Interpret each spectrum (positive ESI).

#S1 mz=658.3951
87.0446 232 C4H7O2+
121.0649 93 C8H9O+
163.0753 89 C10H11O2+
175.0755 43 C11H11O2+
177.1274 999 C12H17O+
207.1015 265 C12H15O3+
217.0857 59 C13H13O3+
219.1378 54 C14H19O2+
231.1380 118 C15H19O2+
263.1641 505 C16H23O3+
317.1746 822 C19H25O4+
Interpretation: Tentative composition C37H56NO9+. Estimated probability 0.66. Retention time: 422 s.

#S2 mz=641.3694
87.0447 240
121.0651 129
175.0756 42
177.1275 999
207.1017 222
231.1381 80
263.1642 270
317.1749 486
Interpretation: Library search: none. Tentative formulas, best first: C37H53O9+, score 0.80. Top candidate: [M+H]+ of C37H52O9. If C37H53O9+: fragments: 317.1749 C19H25O4+, 263.1642 C16H23O3+, 231.1381 C15H19O2+, 207.1017 C12H15O3+, 177.1275 C12H17O+, 175.0756 C11H11O2+, 121.0651 C8H9O+, 87.0447 C4H7O2+. Retention time: 422 s.

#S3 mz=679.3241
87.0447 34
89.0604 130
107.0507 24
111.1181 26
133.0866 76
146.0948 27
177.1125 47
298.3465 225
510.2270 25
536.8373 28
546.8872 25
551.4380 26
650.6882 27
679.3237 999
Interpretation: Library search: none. No formula scored well. By mass alone: 133.0866 C6H13O3+, 89.0604 C4H9O2+, 87.0447 C4H7O2+. Often a marker: 133.0866 (polyethylene glycol unit), 89.0604 (polyethylene glycol unit); isomers are possible. Retention time: 422 s.

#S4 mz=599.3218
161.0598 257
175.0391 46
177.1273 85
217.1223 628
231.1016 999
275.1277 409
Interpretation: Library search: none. Tentative formulas, best first: C34H47O9+, score 0.85. Top candidate: [M+H]+ of C34H46O9. If C34H47O9+: assigned ions: 275.1277 C16H19O4+, 231.1016 C14H15O3+, 217.1223 C14H17O2+, 177.1273 C12H17O+, 175.0391 C10H7O3+, 161.0598 C10H9O2+. Retention time: 424 s.

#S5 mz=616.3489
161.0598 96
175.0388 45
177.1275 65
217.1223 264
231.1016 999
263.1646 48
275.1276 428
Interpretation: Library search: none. Tentative formulas, best first: C34H50NO9+, score 0.75. If C34H50NO9+: fragment formulas: 275.1276 C16H19O4+, 263.1646 C16H23O3+, 231.1016 C14H15O3+, 217.1223 C14H17O2+, 177.1275 C12H17O+, 175.0388 C10H7O3+, 161.0598 C10H9O2+. Retention time: 424 s.

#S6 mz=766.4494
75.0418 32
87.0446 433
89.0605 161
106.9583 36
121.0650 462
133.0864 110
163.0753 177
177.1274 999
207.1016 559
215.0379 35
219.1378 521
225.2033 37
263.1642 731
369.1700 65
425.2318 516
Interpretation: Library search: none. No formula scored well. By mass alone: 133.0864 C6H13O3+, 121.0650 C8H9O+, 89.0605 C4H9O2+, 87.0446 C4H7O2+. Often a marker: 89.0605 (polyethylene glycol unit); isomers are possible. Retention time: 425 s.

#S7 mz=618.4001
87.0446 275 C4H7O2+
121.0650 137 C8H9O+
135.0805 226 C9H11O+
163.0753 92 C10H11O2+
177.0919 106 C11H13O2+
177.1274 774 C12H17O+
191.1431 999 C13H19O+
207.1016 434 C12H15O3+
219.1381 59 C14H19O2+
221.1172 237 C13H17O3+
233.1537 98 C15H21O2+
263.1641 478 C16H23O3+
277.1798 746 C17H25O3+
Interpretation: C35H56NO8+; most likely C35H52O8 as [M+NH4]+. No structure assigned. Estimated probability 0.94. Retention time: 426 s.
Ranked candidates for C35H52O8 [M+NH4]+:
COc1c(C)cc(CCC(=O)OCCOCCOCCOC(=O)CCc2cc(C)c(O)c(C(C)(C)C)c2)cc1C(C)(C)C (6%)
CCC(C)(C)c1cc(CCC(=O)OCCOCCOCCOC(=O)CCc2cc(C)c(O)c(C(C)(C)C)c2)cc(C)c1O (in silico) (5%)
Cc1cc(CCC(=O)OCCOCCOCCOC(=O)CCc2cc(C(C)(C)C)c(O)c(C)c2C)cc(C(C)(C)C)c1O (in silico) (3%)
none of these (86%)

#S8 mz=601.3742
87.0446 259 C4H7O2+
121.0650 192 C8H9O+
135.0805 223 C9H11O+
163.0753 47 C10H11O2+
177.0926 57
177.1274 724 C12H17O+
191.1430 999 C13H19O+
207.1016 314 C12H15O3+
221.1172 138 C13H17O3+
233.1534 42 C15H21O2+
263.1642 228 C16H23O3+
277.1797 439 C17H25O3+
Interpretation: [M+H]+ of C35H52O8; a weak lead is COc1c(C)cc(CCC(=O)OCCOCCOCCOC(=O)CCc2cc(C)c(O)c(C(C)(C)C)c2)cc1C(C)(C)C or something close to it. Estimated probability 0.50. Retention time: 426 s.

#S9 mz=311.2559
80.9973 18
81.0704 87 C6H9+
83.0862 44 C6H11+
85.1015 31 C6H13+
91.9873 17
93.0704 24 C7H9+
95.0860 133 C7H11+
97.1016 43 C7H13+
107.0862 45 C8H11+
109.1016 98 C8H13+
111.1172 56 C8H15+
121.1014 40 C9H13+
123.1171 106 C9H15+
135.1168 45 C10H15+
137.1321 26 C10H17+
139.1113 24 C9H15O+
141.1274 43 C9H17O+
149.1325 37 C11H17+
151.1487 47 C11H19+
161.0961 22
183.1379 66
191.1786 20
233.2278 23 C17H29+
237.1095 26
237.1638 23
270.2794 293
270.3151 64
279.2319 57
306.7927 31
311.2559 999 precursor
Interpretation: C17H36NaO3+; most likely C17H36O3 as [M+Na]+. No structure assigned. This ion alone may not settle the call. Estimated probability 0.92. Retention time: 429 s.

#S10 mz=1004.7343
95.0862 56 C7H11+
97.1018 51 C7H13+
105.0698 48 C8H9+
106.0739 35
109.1019 79 C8H13+
111.1172 99 C8H15+
121.1018 44 C9H13+
123.1171 73 C9H15+
125.1329 81 C9H17+
131.0856 65 C10H11+
133.1013 107 C10H13+
135.1171 356 C10H15+
147.1175 54 C11H15+
149.1330 81 C11H17+
163.1480 47 C12H19+
173.1326 955 C13H17+
174.1361 71
175.1479 95 C13H19+
177.1637 285 C13H21+
185.1325 93 C14H17+
187.1495 45 C14H19+
189.1643 104 C14H21+
255.2115 189 C19H27+
257.2264 362 C19H29+
258.2306 46
259.2420 999 C19H31+
330.3602 35
401.2678 82
405.0112 39
569.8209 38
683.4624 123
685.4810 51
687.4946 80
Interpretation: Tentative composition C65H98NO7+. Estimated probability 0.54. Retention time: 430 s.

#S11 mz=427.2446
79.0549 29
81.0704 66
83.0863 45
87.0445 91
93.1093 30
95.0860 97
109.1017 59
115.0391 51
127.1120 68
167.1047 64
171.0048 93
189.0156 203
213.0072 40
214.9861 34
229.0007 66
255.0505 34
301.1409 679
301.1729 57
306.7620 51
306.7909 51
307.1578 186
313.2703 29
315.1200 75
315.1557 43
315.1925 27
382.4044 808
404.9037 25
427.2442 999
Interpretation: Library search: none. No formula scored well. By mass alone: 127.1120 C8H15O+, 115.0391 C5H7O3+, 109.1017 C8H13+, 95.0860 C7H11+, 87.0445 C4H7O2+, 83.0863 C6H11+, 81.0704 C6H9+. Retention time: 430 s.

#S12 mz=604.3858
87.0447 342 C4H7O2+
121.0650 173 C8H9O+
163.0754 116 C10H11O2+
177.1275 999 C12H17O+
207.1017 579 C12H15O3+
219.1380 66 C14H19O2+
263.1642 631 C16H23O3+
441.3211 38
475.2328 33
Interpretation: [M+NH4]+ of C34H50O8; best candidate, uncertain: Cc1cc(CCC(=O)OCCOCCOCCOC(=O)CCc2cc(C)c(O)c(C(C)(C)C)c2)cc(C(C)(C)C)c1O. Estimated probability 0.66. Retention time: 432 s.
Ranked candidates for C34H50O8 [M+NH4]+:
Cc1cc(CCC(=O)OCCOCCOCCOC(=O)CCc2cc(C)c(O)c(C(C)(C)C)c2)cc(C(C)(C)C)c1O (66%)
none of these (34%)

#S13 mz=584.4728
83.0860 44 C6H11+
85.1018 159 C6H13+
87.0445 65 C4H7O2+
89.0602 999 C4H9O2+
97.1019 70 C7H13+
133.0861 504 C6H13O3+
177.1122 207 C8H17O4+
221.1371 76
239.9083 48
285.2796 70 C18H37O2+
297.3170 53 C20H41O+
306.7358 60
306.7646 96
306.7930 69
567.4429 112
584.4722 59 precursor
Interpretation: [M+NH4]+ of C30H62O9; a weak lead is CCCCCCCCCCCCCCOCCOCCOCCOCCOCCOCCOCCOCCO or something close to it. Estimated probability 0.64. Retention time: 432 s.
Ranked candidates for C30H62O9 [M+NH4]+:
CCCCCCCCCCCCCCOCCOCCOCCOCCOCCOCCOCCOCCO (64%)
none of these (36%)

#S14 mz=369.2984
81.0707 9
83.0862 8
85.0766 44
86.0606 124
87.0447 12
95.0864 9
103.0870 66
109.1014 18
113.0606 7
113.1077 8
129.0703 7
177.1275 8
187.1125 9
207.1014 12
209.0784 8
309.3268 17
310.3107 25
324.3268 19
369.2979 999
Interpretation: Composition C20H42NaO4+; not identified further. This ion alone may not settle the call. Retention time: 433 s.

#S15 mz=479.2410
89.0604 161
90.1169 30
109.1015 40 C8H13+
114.0431 31
133.0857 70
193.0645 34 C14H9O+
306.7480 43
306.7769 65
356.4337 35
407.2194 99 C24H32NaO4+
479.2413 999 precursor
Interpretation: Tentative composition C27H36NaO6+. Estimated probability 0.50. Retention time: 433 s.

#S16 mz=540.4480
83.0859 56 C6H11+
85.1018 185 C6H13+
87.0447 71 C4H7O2+
89.0603 999
111.1173 86 C8H15+
117.0913 42 C6H13O2+
133.0861 586
177.1124 141
193.9539 43
241.2525 43 C16H33O+
285.2784 59
303.0746 47
306.7520 89
306.7817 89
523.4171 136
Interpretation: [M+NH4]+ of C28H58O8; a weak lead is CCCCCCCCCCCCCCOCCOCCOCCOCCOCCOCCOCCO or something close to it. Estimated probability 0.50. Retention time: 434 s.
Ranked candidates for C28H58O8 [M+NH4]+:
CCCCCCCCCCCCCCOCCOCCOCCOCCOCCOCCOCCO (50%)
none of these (50%)

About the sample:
Instrument: Q-Exactive
Run type: pooled QC
Study: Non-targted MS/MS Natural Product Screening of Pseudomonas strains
Keywords: Natural Product Discovery, Pseudomonas, MS/MS
